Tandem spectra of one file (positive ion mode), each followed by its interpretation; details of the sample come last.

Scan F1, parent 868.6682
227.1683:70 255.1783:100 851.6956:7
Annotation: The ion is C46H94NO13+. This scan alone may not settle the call. Much of the strong signal is not assigned to this ion. Observed at 42.7 min.

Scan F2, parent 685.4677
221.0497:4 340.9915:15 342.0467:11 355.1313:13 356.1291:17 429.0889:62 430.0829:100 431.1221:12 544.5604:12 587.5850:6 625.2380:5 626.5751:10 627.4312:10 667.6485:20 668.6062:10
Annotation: Likely siloxane background ion. This scan alone may not settle the call. Observed at 43.2 min.

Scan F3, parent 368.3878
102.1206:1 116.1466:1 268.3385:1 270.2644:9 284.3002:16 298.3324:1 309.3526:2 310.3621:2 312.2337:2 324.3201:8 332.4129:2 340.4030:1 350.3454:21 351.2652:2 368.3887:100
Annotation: The ion is C24H50NO+. This scan alone may not settle the call. Observed at 43.4 min.

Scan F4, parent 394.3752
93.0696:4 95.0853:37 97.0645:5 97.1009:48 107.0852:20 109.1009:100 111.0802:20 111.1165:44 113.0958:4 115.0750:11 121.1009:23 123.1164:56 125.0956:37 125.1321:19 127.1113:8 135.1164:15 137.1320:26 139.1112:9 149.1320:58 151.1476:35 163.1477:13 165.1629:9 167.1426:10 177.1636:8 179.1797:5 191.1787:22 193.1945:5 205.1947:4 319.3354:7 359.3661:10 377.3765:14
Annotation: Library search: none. No confident formula. Low-mass fragments fit 165.1629 C12H21+, 163.1477 C12H19+, 151.1476 C11H19+, 149.1320 C11H17+, 137.1320 C10H17+, 135.1164 C10H15+, 125.1321 C9H17+, 123.1164 C9H15+, 121.1009 C9H13+, 111.1165 C8H15+, 109.1009 C8H13+, 107.0852 C8H11+, 97.1009 C7H13+, 95.0853 C7H11+. Observed at 43.7 min.

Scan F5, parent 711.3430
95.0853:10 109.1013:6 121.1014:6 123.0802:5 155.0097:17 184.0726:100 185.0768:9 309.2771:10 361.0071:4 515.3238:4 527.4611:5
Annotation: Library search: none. No confident formula. Low-mass fragments fit 123.0802 C8H11O+, 121.1014 C9H13+, 109.1013 C8H13+, 95.0853 C7H11+. Observed at 43.7 min.

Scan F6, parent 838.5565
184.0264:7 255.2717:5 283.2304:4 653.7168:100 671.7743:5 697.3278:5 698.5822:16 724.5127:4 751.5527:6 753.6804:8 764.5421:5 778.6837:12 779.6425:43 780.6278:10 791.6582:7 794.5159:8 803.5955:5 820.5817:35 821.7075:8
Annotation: Tentative composition C46H81NO10P+. Much of the strong signal is not assigned to this ion. Observed at 43.9 min.

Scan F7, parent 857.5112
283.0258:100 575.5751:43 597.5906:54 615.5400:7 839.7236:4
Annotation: Tentative composition C43H79NaO13P+. This scan alone may not settle the call. Observed at 44.2 min.

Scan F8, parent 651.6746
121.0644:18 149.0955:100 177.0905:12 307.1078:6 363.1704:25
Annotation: Tentative composition C42H87N2O2+. Observed at 44.3 min.
Annotated peaks: m/z 121.0644 C8H9O+; m/z 149.0955 C10H13O+

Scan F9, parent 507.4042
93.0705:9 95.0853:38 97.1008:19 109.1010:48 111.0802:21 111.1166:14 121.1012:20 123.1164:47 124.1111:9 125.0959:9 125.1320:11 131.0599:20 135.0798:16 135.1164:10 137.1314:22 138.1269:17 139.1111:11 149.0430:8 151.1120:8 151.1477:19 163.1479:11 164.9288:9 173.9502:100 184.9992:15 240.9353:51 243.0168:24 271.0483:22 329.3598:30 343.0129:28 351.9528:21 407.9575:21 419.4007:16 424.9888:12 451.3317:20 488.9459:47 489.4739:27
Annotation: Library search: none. No confident formula. Low-mass fragments fit 163.1479 C12H19+, 151.1477 C11H19+, 151.1120 C10H15O+, 138.1269 C9H16N+, 137.1314 C10H17+, 135.1164 C10H15+, 131.0599 C8H7N2+, 125.1320 C9H17+, 125.0959 C8H13O+, 124.1111 C8H14N+, 123.1164 C9H15+, 121.1012 C9H13+, 111.1166 C8H15+, 111.0802 C7H11O+, 109.1010 C8H13+, 97.1008 C7H13+, 95.0853 C7H11+, 93.0705 C7H9+. Observed at 44.9 min.

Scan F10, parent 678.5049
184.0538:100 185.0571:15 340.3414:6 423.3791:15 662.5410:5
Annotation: Tentative composition C36H73NO8P+. This scan alone may not settle the call. Observed at 45.3 min.

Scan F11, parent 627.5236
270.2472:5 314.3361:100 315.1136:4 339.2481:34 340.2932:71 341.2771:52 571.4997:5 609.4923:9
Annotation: Tentative composition C41H69O4+. The selected precursor is its M+2 isotope peak. Observed at 45.5 min.

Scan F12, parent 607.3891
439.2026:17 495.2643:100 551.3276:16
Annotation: C38H56O4P+; most likely C38H55O4P as [M+H]+. No structure assigned. Class: Organic phosphoric acids and derivatives. Observed at 45.5 min.
Annotated peaks: m/z 439.2026 C26H32O4P+; m/z 495.2643 C30H40O4P+; m/z 551.3276 C34H48O4P+ (C4H8 lost)
Chance of each structure for C38H55O4P [M+H]+: CC(C)(C)c1ccc(OP(=O)(Oc2ccc(C(C)(C)C)cc2C(C)(C)C)Oc2ccc(C(C)(C)C)cc2C(C)(C)C)cc1 (in silico) 16%; (2-tert-butylphenyl) bis(2,4-ditert-butylphenyl) phosphate, CC(C)(C)c1ccc(OP(=O)(Oc2ccccc2C(C)(C)C)Oc2ccc(C(C)(C)C)cc2C(C)(C)C)c(C(C)(C)C)c1 4%; something else 80%

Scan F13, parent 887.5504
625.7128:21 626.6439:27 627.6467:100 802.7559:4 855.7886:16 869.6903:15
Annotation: Tentative composition C47H82O13P+. The selected precursor is its M+2 isotope peak. Observed at 45.8 min.

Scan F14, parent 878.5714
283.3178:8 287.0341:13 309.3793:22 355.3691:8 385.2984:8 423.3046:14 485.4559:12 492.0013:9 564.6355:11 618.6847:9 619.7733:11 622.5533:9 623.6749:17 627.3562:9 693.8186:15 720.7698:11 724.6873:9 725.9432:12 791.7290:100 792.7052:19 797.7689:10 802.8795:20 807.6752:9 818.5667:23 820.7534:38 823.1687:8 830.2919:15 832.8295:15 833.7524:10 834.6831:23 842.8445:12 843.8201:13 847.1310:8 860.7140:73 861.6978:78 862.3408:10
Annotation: Tentative composition C45H85NO13P+. Much of the strong signal is not assigned to this ion. Observed at 45.9 min.

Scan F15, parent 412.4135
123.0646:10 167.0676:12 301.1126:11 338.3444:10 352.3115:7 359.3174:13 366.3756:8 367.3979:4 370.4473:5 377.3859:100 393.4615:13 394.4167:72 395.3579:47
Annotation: Tentative composition C26H54NO2+. Much of the strong signal is not assigned to this ion. Observed at 46.1 min.

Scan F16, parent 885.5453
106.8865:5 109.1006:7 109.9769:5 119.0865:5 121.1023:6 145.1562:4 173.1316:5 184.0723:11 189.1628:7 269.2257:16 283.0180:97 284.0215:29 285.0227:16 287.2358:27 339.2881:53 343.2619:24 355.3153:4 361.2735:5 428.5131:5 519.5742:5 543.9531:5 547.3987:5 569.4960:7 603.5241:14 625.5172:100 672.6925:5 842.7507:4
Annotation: Tentative composition C47H82O13P+. Observed at 46.3 min.
Annotated peaks: m/z 109.1006 C8H13+; m/z 173.1316 C13H17+; m/z 184.0723 C9H12O4+•; m/z 189.1628 C14H21+; m/z 269.2257 C20H29+; m/z 287.2358 C20H31O+; m/z 339.2881 C21H39O3+; m/z 343.2619 C23H35O2+; m/z 361.2735 C23H37O3+; m/z 547.3987 C33H55O6+

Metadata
Sample origin: Homo sapiens
Mass spectrometer: LTQ Orbitrap Velos
Study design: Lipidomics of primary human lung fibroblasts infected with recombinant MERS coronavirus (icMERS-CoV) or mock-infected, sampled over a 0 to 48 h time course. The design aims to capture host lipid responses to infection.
This injection: method: lipidomics LC-MS/MS, HSST3 column, positive mode; material: primary lung fibroblasts; time: 24 h; treatment: mock infection (control)
Dataset: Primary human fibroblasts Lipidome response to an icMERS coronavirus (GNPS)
